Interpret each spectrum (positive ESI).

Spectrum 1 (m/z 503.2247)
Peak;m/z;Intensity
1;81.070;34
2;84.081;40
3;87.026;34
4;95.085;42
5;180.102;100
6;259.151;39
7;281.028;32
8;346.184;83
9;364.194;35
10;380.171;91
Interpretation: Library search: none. Formula: undetermined. By mass alone: 95.085 C7H11+, 84.081 C5H10N+, 81.070 C6H9+. Possible markers: 84.081 (lysine or pipecolate immonium). Observed at 3.5 min.

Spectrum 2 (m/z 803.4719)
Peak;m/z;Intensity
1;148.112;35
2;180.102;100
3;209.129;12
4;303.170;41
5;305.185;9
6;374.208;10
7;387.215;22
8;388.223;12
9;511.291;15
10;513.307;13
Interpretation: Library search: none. Formula: undetermined. By mass alone: 148.112 C10H14N+. Observed at 3.9 min.

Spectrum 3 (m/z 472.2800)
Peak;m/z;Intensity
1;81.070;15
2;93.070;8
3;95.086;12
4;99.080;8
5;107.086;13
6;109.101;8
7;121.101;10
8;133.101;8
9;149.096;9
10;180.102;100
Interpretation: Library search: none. Candidate ion formulas, none certain: C26H38N3O5+, score 0.10. By mass alone: 109.101 C8H13+, 107.086 C8H11+, 95.086 C7H11+, 93.070 C7H9+, 81.070 C6H9+. Observed at 3.9 min.

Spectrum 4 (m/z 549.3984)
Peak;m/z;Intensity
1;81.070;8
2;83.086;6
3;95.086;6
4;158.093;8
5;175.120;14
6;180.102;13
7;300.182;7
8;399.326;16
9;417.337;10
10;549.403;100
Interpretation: Likely Arg-UDCA, CC(CCC(=O)NC(CCCNC(=N)N)C(=O)O)C1CCC2C3C(O)CC4CC(O)CCC4(C)C3CCC12C or a close isomer (C30H52N4O5, [M+H]+). A better scan would help confirm this. (p = 0.78). Observed at 3.9 min.
Peak assignments: 81.070: C6H9+; 83.086: C6H11+; 95.086: C7H11+; 158.093: C6H12N3O2+; 175.120: C6H15N4O2+; 180.102: C10H14NO2+; 300.182: C15H26NO5+; 399.326: C27H43O2+ (C3H10N4O3 lost); 417.337: C27H45O3+ (C3H8N4O2 lost); 549.403: precursor

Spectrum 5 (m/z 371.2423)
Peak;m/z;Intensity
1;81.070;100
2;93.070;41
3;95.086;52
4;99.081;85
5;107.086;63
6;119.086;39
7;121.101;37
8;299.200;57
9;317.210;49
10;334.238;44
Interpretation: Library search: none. Formula: undetermined. Losses from the precursor: 3 H2O to 317.210. By mass alone: 119.086 C9H11+, 107.086 C8H11+, 95.086 C7H11+, 93.070 C7H9+, 81.070 C6H9+. Observed at 3.7 min.

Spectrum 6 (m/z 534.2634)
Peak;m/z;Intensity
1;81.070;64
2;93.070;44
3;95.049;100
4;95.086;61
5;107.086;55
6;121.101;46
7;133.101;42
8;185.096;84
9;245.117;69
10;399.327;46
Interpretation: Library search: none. Candidate ion formulas, none certain: C35H36NO4+, score 0.16. By mass alone: 107.086 C8H11+, 95.086 C7H11+, 93.070 C7H9+, 81.070 C6H9+. Observed at 4.0 min.

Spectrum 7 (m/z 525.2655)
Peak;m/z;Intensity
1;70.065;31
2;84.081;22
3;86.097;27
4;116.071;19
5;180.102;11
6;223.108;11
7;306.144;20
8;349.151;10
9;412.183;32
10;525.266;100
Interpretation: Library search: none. Formula: undetermined. By mass alone: 116.071 C5H10NO2+, 86.097 C5H12N+, 84.081 C5H10N+, 70.065 C4H8N+. Possible markers: 86.097 (leucine or isoleucine immonium), 84.081 (lysine or pipecolate immonium), 70.065 (proline immonium). Observed at 2.4 min.

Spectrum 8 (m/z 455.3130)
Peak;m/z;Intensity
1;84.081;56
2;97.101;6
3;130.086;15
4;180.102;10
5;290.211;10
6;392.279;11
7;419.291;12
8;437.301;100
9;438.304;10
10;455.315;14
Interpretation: Ion C24H43N2O6+, likely [M+H]+ of C24H42N2O6; structure open. (p = 0.72). Observed at 3.2 min.
Peak assignments: 84.081: C5H10N+; 97.101: C7H13+; 130.086: C6H12NO2+; 180.102: C10H14NO2+; 290.211: C18H28NO2+ (C6H15NO4 lost); 392.279: C23H38NO4+ (CH5NO2 lost); 419.291: C24H39N2O4+ (2 H2O lost); 437.301: C24H41N2O5+ (H2O lost); 455.315: precursor

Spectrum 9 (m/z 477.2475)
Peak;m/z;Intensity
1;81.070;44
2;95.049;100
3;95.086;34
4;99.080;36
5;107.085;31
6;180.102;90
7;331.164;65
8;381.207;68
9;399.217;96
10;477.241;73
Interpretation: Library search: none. Formula: undetermined. By mass alone: 107.085 C8H11+, 95.086 C7H11+, 81.070 C6H9+. Observed at 3.4 min.

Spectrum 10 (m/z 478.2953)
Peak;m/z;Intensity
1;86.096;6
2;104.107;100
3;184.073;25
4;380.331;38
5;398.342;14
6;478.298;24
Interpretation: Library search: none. Candidate ion formulas, none certain: C27H44NO4S+, score 0.10. By mass alone: 104.107 C5H14NO+, 86.096 C5H12N+. Possible markers: 104.107 (choline). Observed at 3.6 min.

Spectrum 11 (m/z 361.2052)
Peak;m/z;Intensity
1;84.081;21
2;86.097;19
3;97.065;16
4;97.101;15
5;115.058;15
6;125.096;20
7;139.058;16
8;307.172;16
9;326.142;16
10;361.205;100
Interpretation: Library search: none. Formula: undetermined. By mass alone: 97.101 C7H13+, 86.097 C5H12N+, 84.081 C5H10N+. Possible markers: 86.097 (leucine or isoleucine immonium), 84.081 (lysine or pipecolate immonium). Observed at 2.4 min.

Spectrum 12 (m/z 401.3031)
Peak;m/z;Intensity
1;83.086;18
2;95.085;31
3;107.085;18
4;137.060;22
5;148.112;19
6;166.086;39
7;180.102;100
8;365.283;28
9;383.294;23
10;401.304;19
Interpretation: Ion C26H41O3+, likely [M+H]+ of C26H40O3; structure open. (p = 0.72). Observed at 3.8 min.
Structure candidates for C26H40O3 [M+H]+, most likely first: 0.40 Inecalcitol, CC(CC#CC(C)(C)O)C1CCC2C(=CC=C3CC(O)CC(O)C3)CCCC21C; 0.60 none of these
Peak assignments: 83.086: C6H11+; 95.085: C7H11+; 107.085: C8H11+; 137.060: C8H9O2+; 365.283: C26H37O+ (2 H2O lost); 383.294: C26H39O2+ (H2O lost); 401.304: precursor

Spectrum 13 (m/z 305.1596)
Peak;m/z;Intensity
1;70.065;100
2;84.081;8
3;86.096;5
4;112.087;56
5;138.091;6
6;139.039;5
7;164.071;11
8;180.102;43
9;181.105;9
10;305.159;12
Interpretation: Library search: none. Formula: undetermined. By mass alone: 86.096 C5H12N+, 84.081 C5H10N+, 70.065 C4H8N+. Possible markers: 70.065 (proline immonium). Observed at 2.3 min.

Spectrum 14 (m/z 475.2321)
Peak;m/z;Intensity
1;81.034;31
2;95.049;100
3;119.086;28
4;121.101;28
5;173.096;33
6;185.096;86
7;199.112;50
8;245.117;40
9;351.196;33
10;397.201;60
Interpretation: Ion C26H35O8+, likely [M+H]+ of C26H34O8; structure open. (p = 0.86). Observed at 3.6 min.
Peak assignments: 81.034: C5H5O+; 95.049: C6H7O+; 119.086: C9H11+; 173.096: C12H13O+; 185.096: C13H13O+; 199.112: C14H15O+; 245.117: C15H17O3+; 351.196: C23H27O3+ (C3H8O5 lost); 397.201: C24H29O5+ (C2H6O3 lost)

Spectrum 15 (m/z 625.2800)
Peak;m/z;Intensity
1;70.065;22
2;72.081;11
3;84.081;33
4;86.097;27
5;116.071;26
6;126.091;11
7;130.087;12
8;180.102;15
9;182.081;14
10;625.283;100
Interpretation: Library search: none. Formula: undetermined. By mass alone: 116.071 C5H10NO2+, 86.097 C5H12N+, 84.081 C5H10N+, 72.081 C4H10N+, 70.065 C4H8N+. Possible markers: 86.097 (leucine or isoleucine immonium), 84.081 (lysine or pipecolate immonium), 70.065 (proline immonium). Observed at 2.4 min.

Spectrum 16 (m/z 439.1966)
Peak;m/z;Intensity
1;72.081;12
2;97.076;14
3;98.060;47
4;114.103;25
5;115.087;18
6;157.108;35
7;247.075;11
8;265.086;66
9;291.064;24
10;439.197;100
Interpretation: Tentatively NC(N)=NCCCCNC(=O)C1c2cc(C=CC(=O)O)ccc2OC1c1ccc(O)cc1 or a related isomer (C23H26N4O5, [M+H]+). (p = 0.51). Observed at 2.7 min.
Structure candidates for C23H26N4O5 [M+H]+, most likely first: 0.38 NC(N)=NCCCCNC(=O)C1c2cc(C=CC(=O)O)ccc2OC1c1ccc(O)cc1; 0.07 NC(N)=NCCCCNC(=O)C=Cc1ccc2c(c1)C(C(=O)O)C(c1ccc(O)cc1)O2; 0.03 N=C(N)NCCCCNC(=O)C1C(=Cc2ccc(O)cc2)C(=O)OC1c1ccc(O)cc1 (in silico); 0.52 none of these
Peak assignments: 72.081: C4H10N+; 97.076: C5H9N2+; 98.060: C5H8NO+; 114.103: C5H12N3+; 115.087: C5H11N2O+; 157.108: C6H13N4O+; 247.075: C17H11O2+ (C6H16N4O3 lost); 265.086: C17H13O3+ (C6H14N4O2 lost); 291.064: C18H11O4+ (C5H16N4O lost); 439.197: precursor

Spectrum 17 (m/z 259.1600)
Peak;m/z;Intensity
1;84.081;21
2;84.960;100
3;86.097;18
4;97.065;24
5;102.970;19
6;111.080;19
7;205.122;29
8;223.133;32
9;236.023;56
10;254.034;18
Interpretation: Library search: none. Formula: undetermined. By mass alone: 86.097 C5H12N+, 84.081 C5H10N+. Possible markers: 86.097 (leucine or isoleucine immonium), 84.081 (lysine or pipecolate immonium). Observed at 2.1 min.

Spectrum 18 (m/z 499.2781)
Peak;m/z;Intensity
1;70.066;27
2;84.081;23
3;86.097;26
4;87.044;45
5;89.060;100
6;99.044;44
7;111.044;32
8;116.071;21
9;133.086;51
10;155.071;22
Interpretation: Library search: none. Formula: undetermined. By mass alone: 116.071 C5H10NO2+, 89.060 C4H9O2+, 87.044 C4H7O2+, 86.097 C5H12N+, 84.081 C5H10N+, 70.066 C4H8N+. Possible markers: 89.060 (polyethylene glycol unit), 86.097 (leucine or isoleucine immonium), 84.081 (lysine or pipecolate immonium). Observed at 2.2 min.

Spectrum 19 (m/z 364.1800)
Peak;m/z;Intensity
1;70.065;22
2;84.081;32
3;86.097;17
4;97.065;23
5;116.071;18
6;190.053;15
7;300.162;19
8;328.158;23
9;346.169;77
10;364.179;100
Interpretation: Best ion formula, uncertain: C16H30NO6S+. A better scan would help confirm this. (p = 0.70). Observed at 2.3 min.
Peak assignments: 70.065: C4H8N+; 84.081: C5H10N+; 86.097: C5H12N+; 97.065: C6H9O+; 116.071: C5H10NO2+; 190.053: C7H12NO3S+ (C9H18O3 lost); 300.162: C15H26NO3S+ (CH2O2 + H2O lost); 328.158: C16H26NO4S+ (2 H2O lost); 346.169: C16H28NO5S+ (H2O lost); 364.179: precursor

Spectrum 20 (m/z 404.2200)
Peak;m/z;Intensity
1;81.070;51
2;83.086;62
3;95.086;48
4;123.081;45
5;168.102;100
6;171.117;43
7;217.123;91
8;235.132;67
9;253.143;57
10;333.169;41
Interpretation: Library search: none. Candidate ion formulas, none certain: C19H35NO6P+, score 0.11. By mass alone: 171.117 C13H15+, 95.086 C7H11+, 83.086 C6H11+, 81.070 C6H9+. Observed at 3.5 min.

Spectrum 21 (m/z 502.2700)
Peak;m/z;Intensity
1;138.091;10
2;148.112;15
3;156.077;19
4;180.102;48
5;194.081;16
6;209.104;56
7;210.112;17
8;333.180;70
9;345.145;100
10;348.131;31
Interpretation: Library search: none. Formula: undetermined. By mass alone: 148.112 C10H14N+. Observed at 3.2 min.

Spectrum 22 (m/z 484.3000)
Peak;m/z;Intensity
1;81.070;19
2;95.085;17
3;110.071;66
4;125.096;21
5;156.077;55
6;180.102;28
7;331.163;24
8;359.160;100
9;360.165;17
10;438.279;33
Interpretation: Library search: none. Formula: undetermined. By mass alone: 95.085 C7H11+, 81.070 C6H9+. Observed at 3.5 min.

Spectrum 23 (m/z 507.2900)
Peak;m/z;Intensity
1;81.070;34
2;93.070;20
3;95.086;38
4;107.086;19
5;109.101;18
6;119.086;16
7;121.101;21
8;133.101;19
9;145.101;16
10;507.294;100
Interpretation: Best ion formula, uncertain: C26H44NaO8+. (p = 0.53). Observed at 4.2 min.
Peak assignments: 81.070: C6H9+; 93.070: C7H9+; 95.086: C7H11+; 107.086: C8H11+; 109.101: C8H13+; 119.086: C9H11+; 145.101: C11H13+; 507.294: precursor

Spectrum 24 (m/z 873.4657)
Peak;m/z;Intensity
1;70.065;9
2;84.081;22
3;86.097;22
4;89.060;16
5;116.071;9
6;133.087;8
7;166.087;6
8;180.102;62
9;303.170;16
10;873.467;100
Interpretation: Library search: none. Formula: undetermined. By mass alone: 116.071 C5H10NO2+, 89.060 C4H9O2+, 86.097 C5H12N+, 84.081 C5H10N+, 70.065 C4H8N+. Possible markers: 89.060 (polyethylene glycol unit), 86.097 (leucine or isoleucine immonium), 84.081 (lysine or pipecolate immonium). Observed at 2.7 min.

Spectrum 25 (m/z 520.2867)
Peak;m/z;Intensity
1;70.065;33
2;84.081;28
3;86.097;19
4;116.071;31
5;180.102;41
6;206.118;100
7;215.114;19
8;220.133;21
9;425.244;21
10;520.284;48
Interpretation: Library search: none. Formula: undetermined. By mass alone: 116.071 C5H10NO2+, 86.097 C5H12N+, 84.081 C5H10N+, 70.065 C4H8N+. Possible markers: 86.097 (leucine or isoleucine immonium), 84.081 (lysine or pipecolate immonium), 70.065 (proline immonium). Observed at 2.6 min.

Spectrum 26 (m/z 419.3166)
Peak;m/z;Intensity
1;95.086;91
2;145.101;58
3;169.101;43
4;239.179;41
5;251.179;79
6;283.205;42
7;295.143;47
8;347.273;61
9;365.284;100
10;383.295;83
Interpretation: The ion is C26H43O4+. A better scan would help confirm this. (p = 0.94). Observed at 3.8 min.
Peak assignments: 95.086: C7H11+; 145.101: C11H13+; 169.101: C13H13+; 347.273: C26H35+ (H8O4 lost); 365.284: C26H37O+ (3 H2O lost); 383.295: C26H39O2+ (2 H2O lost)

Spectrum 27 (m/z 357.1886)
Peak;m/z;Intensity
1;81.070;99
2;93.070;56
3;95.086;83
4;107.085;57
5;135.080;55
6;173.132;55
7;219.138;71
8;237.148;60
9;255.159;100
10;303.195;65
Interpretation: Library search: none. Formula: undetermined. By mass alone: 173.132 C13H17+, 107.085 C8H11+, 95.086 C7H11+, 93.070 C7H9+, 81.070 C6H9+. Observed at 3.5 min.

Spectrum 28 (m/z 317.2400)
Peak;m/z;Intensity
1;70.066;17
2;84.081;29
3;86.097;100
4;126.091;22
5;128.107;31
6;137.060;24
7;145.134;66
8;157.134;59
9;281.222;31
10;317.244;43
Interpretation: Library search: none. Formula: undetermined. By mass alone: 86.097 C5H12N+, 84.081 C5H10N+, 70.066 C4H8N+. Possible markers: 86.097 (leucine or isoleucine immonium), 84.081 (lysine or pipecolate immonium), 70.066 (proline immonium). Observed at 2.3 min.

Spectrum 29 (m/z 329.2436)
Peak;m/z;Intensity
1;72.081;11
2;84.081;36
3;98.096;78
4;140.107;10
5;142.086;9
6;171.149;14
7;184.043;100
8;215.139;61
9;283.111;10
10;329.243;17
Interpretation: Best ion formula, uncertain: C17H33N2O4+. (p = 0.54). Observed at 2.6 min.
Peak assignments: 72.081: C4H10N+; 84.081: C5H10N+; 98.096: C6H12N+; 140.107: C8H14NO+ (C9H19NO3 lost); 142.086: C7H12NO2+ (C10H21NO2 lost); 171.149: C9H19N2O+ (C8H14O3 lost); 215.139: C10H19N2O3+ (C7H14O lost); 329.243: precursor

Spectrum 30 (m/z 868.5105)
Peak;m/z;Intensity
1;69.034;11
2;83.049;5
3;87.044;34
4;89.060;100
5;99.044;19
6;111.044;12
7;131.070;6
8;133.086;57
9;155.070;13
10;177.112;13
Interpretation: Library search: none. Formula: undetermined. By mass alone: 89.060 C4H9O2+, 87.044 C4H7O2+. Possible markers: 89.060 (polyethylene glycol unit). Observed at 2.7 min.

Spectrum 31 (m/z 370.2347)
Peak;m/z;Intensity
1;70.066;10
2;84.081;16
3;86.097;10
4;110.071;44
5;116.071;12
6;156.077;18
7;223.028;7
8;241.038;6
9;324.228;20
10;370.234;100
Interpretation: Best ion formula, uncertain: C18H32N3O5+. A better scan would help confirm this. (p = 0.79). Observed at 2.1 min.
Peak assignments: 70.066: C4H8N+; 84.081: C5H10N+; 86.097: C5H12N+; 110.071: C5H8N3+; 116.071: C5H10NO2+; 156.077: C6H10N3O2+; 324.228: C17H30N3O3+ (CH2O2 lost); 370.234: precursor

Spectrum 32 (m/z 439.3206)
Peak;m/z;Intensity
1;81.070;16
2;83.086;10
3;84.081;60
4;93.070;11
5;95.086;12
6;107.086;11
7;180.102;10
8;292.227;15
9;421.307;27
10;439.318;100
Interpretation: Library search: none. Formula: undetermined. By mass alone: 107.086 C8H11+, 95.086 C7H11+, 93.070 C7H9+, 84.081 C5H10N+, 83.086 C6H11+, 81.070 C6H9+. Possible markers: 84.081 (lysine or pipecolate immonium). Observed at 3.4 min.

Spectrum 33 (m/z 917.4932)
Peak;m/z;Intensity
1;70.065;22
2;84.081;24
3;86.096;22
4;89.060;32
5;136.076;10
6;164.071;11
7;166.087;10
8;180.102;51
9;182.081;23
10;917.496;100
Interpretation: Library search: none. Formula: undetermined. By mass alone: 89.060 C4H9O2+, 86.096 C5H12N+, 84.081 C5H10N+, 70.065 C4H8N+. Possible markers: 89.060 (polyethylene glycol unit), 86.096 (leucine or isoleucine immonium), 84.081 (lysine or pipecolate immonium). Observed at 2.8 min.

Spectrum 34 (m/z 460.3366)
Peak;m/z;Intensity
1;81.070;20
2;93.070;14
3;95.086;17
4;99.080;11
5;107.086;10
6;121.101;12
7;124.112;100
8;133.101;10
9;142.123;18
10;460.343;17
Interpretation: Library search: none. Formula: undetermined. By mass alone: 124.112 C8H14N+, 107.086 C8H11+, 95.086 C7H11+, 93.070 C7H9+, 81.070 C6H9+. Observed at 4.0 min.

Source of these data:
Source: Homo sapiens
Mass spectrometer: Q Exactive
Study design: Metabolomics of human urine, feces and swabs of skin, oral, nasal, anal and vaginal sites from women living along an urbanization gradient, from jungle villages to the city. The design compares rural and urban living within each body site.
Sample metadata: material: feces; clinical group: healthy; extract: ethanol-water (9:1); method: C18 positive ESI, Q Exactive
Study: Amerindians UrbanizationGradient
